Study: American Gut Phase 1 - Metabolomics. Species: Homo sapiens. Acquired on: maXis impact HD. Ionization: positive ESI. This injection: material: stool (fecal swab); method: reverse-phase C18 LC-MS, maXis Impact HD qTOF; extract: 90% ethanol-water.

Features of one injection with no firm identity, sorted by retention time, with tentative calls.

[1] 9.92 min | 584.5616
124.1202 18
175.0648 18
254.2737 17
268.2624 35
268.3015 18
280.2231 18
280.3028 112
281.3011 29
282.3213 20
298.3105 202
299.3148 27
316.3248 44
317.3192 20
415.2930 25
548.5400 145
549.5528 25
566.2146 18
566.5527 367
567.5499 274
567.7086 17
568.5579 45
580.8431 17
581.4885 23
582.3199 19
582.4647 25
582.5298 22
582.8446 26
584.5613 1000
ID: Likely the lipid Cer 36:0;O3 (C36H73NO4, [M+H]+). This scan alone may not settle the call. Confidence 0.86.
Peak assignments: m/z 298.3105 C19H40NO+ | m/z 548.5400 C36H70NO2+ (loss of 2 H2O) | m/z 566.5527 C36H72NO3+ (loss of H2O) | m/z 584.5613 precursor

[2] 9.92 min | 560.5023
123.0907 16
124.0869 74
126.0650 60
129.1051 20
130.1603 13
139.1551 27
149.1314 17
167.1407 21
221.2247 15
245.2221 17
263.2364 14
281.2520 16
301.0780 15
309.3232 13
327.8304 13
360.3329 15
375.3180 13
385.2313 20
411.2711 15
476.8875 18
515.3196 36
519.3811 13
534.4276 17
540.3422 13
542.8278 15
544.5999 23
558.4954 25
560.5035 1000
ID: Tentative composition C36H66NO3+. This scan alone may not settle the call.

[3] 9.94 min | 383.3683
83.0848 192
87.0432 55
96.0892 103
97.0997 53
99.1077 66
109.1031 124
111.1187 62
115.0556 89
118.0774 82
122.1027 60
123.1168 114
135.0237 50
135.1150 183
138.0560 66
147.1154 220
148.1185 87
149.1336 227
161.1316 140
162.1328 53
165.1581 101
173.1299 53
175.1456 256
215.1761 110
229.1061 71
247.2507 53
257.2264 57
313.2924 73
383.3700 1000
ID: Fragments with one fitting formula: 123.1168 C9H15+.
